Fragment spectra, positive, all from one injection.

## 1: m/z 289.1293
{"peaks": [[81.0704, 7.2, "C6H9+"], [86.0977, 6.5], [111.0454, 5.5], [123.0441, 16.9, "C7H7O2+"], [127.0407, 3.6], [131.0830, 4.9], [135.0439, 19.3, "C8H7O2+"], [139.0388, 28.7, "C7H7O3+"], [151.0391, 5.5, "C8H7O3+"], [163.0411, 3.7], [171.1013, 62.9], [176.1205, 9.5, "C12H16O+•"], [212.0703, 15.0, "C13H10NO2+"], [230.0593, 3.9], [230.0808, 63.1, "C13H12NO3+"], [231.0840, 9.6], [271.1182, 5.4, "C14H15N4O2+"], [289.1288, 100.0, "precursor"]]}
Annotation: Ion C14H17N4O3+, likely [M+H]+ of C14H16N4O3; structure open. Confidence 0.74. Retention 46 s.

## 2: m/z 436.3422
{"peaks": [[82.0576, 2.4], [86.0975, 3.9], [115.8817, 3.1], [123.0449, 4.9, "C7H7O2+"], [140.0698, 15.4], [149.0232, 100.0, "C8H5O3+"], [150.0278, 9.5], [163.0412, 3.0], [167.0361, 13.8], [167.0716, 4.0], [181.0502, 3.2], [282.3235, 2.9], [306.1613, 4.2], [369.1197, 5.4]]}
Annotation: Ion C26H46NO4+, likely [M+NH4]+ of C26H42O4; structure open. Class: Benzene and substituted derivatives. Confidence 0.81. Retention 46 s.
Ranked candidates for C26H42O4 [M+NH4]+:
  Dinonyl phthalate, CCCCCCCCCOC(=O)c1ccccc1C(=O)OCCCCCCCCC, p=10%
  dinonan-2-yl benzene-1,3-dicarboxylate, CCCCCCCC(C)OC(=O)c1cccc(C(=O)OC(C)CCCCCCC)c1, p=3%
  Di(2,6-dimethyl-4-heptyl) phthalate, CC(C)CC(CC(C)C)OC(=O)c1ccccc1C(=O)OC(CC(C)C)CC(C)C, p=3%
  other, p=84%

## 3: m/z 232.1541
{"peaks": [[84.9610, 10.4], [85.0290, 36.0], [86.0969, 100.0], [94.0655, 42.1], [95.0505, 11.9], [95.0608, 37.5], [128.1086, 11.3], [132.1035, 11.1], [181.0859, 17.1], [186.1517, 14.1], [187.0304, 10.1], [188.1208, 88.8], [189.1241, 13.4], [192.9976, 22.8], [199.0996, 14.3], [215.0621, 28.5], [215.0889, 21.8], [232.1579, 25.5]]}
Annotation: Ion formula C11H22NO4+; adduct and structure open. Much of the strong signal is not assigned to this ion. Retention 47 s.

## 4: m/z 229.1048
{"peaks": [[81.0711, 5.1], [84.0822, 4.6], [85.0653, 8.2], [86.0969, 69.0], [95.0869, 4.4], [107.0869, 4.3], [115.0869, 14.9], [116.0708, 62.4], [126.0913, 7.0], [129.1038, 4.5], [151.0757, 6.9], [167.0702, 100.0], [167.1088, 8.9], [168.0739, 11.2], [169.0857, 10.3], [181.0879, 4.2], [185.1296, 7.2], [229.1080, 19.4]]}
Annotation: By mass alone: 86.0969 C5H12N+, 85.0653 C5H9O+. Possible markers: 86.0969 (leucine or isoleucine immonium). Formula: undetermined. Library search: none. Retention 47 s.

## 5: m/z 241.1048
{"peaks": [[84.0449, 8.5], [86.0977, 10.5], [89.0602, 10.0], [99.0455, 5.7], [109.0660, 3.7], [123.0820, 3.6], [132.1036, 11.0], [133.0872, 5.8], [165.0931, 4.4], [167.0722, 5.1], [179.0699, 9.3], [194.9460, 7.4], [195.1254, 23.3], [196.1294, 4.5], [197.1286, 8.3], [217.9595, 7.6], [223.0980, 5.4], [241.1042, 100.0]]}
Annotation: By mass alone: 89.0602 C4H9O2+, 84.0449 C4H6NO+. Possible markers: 89.0602 (polyethylene glycol unit), 84.0449 (glutamate or glutamine fragment). Formula: undetermined. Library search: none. Retention 49 s.

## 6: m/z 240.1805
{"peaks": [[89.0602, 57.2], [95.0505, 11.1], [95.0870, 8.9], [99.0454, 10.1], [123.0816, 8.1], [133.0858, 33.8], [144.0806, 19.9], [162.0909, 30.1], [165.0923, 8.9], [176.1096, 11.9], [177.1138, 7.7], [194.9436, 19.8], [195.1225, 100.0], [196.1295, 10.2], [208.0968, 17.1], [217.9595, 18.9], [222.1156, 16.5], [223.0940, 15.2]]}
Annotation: Ion formula C10H26NO5+; adduct and structure open. This scan alone may not settle the call. Retention 50 s.

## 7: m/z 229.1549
{"peaks": [[84.0822, 3.5], [85.0661, 5.1], [86.0969, 53.9, "C5H12N+"], [90.0927, 5.2], [97.0662, 4.7], [109.0662, 4.2], [115.0880, 4.3], [116.0708, 49.4, "C5H10NO2+"], [123.0820, 5.3], [125.0611, 3.6], [130.1226, 8.5, "C7H16NO+"], [149.0616, 3.8], [151.0752, 7.3, "C9H11O2+"], [167.0701, 100.0], [167.1089, 5.0], [168.0736, 14.0], [169.0860, 16.1, "C9H13O3+"], [229.1544, 26.2, "precursor"]]}
Annotation: Ion C11H21N2O3+, likely [M+H]+ of C11H20N2O3; structure open. Class: Carboxylic acids and derivatives. This scan alone may not settle the call. Confidence 0.90. Retention 51 s.
Ranked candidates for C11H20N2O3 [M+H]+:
  Leucylproline, CC(C)CC(N)C(=O)N1CCCC1C(=O)O, p=9%
  H-Ile-Pro-OH, CCC(C)C(N)C(=O)N1CCCC1C(=O)O, p=3%
  other, p=88%

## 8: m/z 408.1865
{"peaks": [[85.0296, 2.3], [120.0819, 1.4], [123.0451, 1.2], [140.0701, 2.7], [167.0701, 100.0, "C9H11O3+"], [168.0734, 10.8], [181.0878, 2.2], [193.0860, 6.4, "C11H13O3+"], [211.0962, 15.5, "C11H15O4+"], [212.1037, 3.1], [229.1068, 12.1, "C11H17O5+"], [230.1120, 1.0], [303.0867, 5.2]]}
Annotation: [M+NH4]+ of C17H26O10; a weak lead is COc1cc(CC(O)CO)cc(OC)c1OC1OC(CO)C(O)C(O)C1O or something close to it. Confidence 0.53. Retention 52 s.
Ranked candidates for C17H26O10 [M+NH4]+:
  COc1cc(CC(O)CO)cc(OC)c1OC1OC(CO)C(O)C(O)C1O, p=53%
  Todatriol glucoside, COc1cc(CC(O)COC2OC(CO)C(O)C(O)C2O)cc(O)c1OC, p=10%
  COc1cc(CC(O)COC2OC(CO)C(O)C(O)C2O)cc(OC)c1O, p=6%
  other, p=31%

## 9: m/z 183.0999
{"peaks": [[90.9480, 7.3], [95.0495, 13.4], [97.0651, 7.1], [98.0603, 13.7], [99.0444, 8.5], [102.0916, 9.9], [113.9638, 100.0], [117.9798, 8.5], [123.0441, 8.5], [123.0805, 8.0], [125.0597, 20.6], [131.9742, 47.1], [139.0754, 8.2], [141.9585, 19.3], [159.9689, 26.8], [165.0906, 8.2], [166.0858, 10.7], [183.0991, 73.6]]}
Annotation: Best ion formula, uncertain: C6H11N6O+. This scan alone may not settle the call. Much of the strong signal is not assigned to this ion. Retention 53 s.

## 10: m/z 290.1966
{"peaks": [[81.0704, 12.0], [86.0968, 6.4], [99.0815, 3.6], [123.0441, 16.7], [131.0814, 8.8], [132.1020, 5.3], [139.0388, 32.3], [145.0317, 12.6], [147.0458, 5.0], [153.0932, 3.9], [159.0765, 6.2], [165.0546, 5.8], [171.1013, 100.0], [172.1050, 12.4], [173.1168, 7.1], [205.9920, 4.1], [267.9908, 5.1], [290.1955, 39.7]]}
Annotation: By mass alone: 132.1020 C6H14NO2+, 86.0968 C5H12N+, 81.0704 C6H9+. Formula: undetermined. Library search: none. Retention 54 s.

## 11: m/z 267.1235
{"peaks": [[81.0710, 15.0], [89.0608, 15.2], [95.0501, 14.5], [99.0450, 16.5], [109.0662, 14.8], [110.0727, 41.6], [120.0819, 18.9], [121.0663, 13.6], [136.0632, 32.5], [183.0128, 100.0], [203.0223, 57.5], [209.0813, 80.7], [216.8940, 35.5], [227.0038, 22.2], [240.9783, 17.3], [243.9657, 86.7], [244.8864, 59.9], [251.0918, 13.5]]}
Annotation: Losses from the precursor: C6H10O4 to 121.0663. Formula: undetermined. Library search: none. Retention 54 s.

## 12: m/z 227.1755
{"peaks": [[79.0548, 2.3, "C6H7+"], [84.0449, 6.1, "C4H6NO+"], [86.0969, 7.7, "C5H12N+"], [96.0811, 17.1, "C6H10N+"], [113.1075, 3.6, "C6H13N2+"], [114.0915, 13.8, "C6H12NO+"], [116.0707, 13.0, "C5H10NO2+"], [118.0865, 5.2, "C5H12NO2+"], [151.0771, 3.3], [167.0700, 34.0], [169.0855, 5.5], [183.0131, 4.0], [183.1131, 10.6, "C9H15N2O2+"], [187.0053, 5.6], [205.0161, 3.9], [209.1646, 20.6, "C12H21N2O+"], [210.1682, 3.4], [227.1751, 100.0, "precursor"]]}
Annotation: Ion formula C12H23N2O2+; adduct and structure open. This scan alone may not settle the call. Confidence 0.91. Retention 54 s.

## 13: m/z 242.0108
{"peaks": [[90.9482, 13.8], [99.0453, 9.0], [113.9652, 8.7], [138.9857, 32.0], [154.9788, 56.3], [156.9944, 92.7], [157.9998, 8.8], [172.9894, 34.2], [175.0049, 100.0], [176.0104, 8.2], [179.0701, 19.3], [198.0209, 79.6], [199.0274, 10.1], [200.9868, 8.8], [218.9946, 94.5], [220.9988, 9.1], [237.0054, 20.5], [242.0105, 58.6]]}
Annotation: Probably not a sample metabolite as such: iron adduct ion, FeC8H12NO4+. Confidence 0.91. Retention 54 s.

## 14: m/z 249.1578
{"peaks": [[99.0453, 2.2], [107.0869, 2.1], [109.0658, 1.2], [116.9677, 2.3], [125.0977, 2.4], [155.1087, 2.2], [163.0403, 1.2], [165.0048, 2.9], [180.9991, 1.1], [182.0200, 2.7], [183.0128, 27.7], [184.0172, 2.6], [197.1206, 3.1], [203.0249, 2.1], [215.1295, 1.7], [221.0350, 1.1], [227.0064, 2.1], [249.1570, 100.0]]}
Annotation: Best ion formula, uncertain: C12H22N2NaO2+. This scan alone may not settle the call. Retention 54 s.

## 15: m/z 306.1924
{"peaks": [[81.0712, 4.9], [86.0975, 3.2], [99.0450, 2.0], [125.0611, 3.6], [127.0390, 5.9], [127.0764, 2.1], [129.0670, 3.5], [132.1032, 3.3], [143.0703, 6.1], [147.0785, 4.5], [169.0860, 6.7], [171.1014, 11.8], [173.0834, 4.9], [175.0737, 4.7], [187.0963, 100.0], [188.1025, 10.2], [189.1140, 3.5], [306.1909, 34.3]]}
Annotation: Ranked ion formulas (unconfirmed): C14H28NO6+, score 0.08. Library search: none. Retention 55 s.

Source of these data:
Listed for the study as a whole: Homo sapiens, environmental samples
Instrument: Orbitrap (Q-Exactive)
Study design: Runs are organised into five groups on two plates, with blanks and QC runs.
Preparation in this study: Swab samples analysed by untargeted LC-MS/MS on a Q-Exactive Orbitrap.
Material: swab
